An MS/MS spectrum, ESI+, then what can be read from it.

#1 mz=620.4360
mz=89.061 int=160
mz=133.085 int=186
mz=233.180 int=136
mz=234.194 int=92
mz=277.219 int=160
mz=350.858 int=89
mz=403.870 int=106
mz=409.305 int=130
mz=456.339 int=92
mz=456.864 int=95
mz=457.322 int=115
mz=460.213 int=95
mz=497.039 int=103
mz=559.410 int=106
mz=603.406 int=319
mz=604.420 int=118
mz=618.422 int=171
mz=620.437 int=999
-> Best ion formula, uncertain: C32H62NO10+. This spectrum alone may not be enough to confirm it. Observed at 453 s.

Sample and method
Sample origin: Citrus sinensis
Instrument: maXis 4G
Preparation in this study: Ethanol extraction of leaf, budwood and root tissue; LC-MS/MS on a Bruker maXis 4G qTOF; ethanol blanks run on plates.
Sample: disease rating: 2; extract: ethanol; setting: orchard grove; strain: Ruby Red scion; genotype: rootstock 897 (Cleo x Flying Dragon Trifoliate); health: Survivor; material: Leaf
Project: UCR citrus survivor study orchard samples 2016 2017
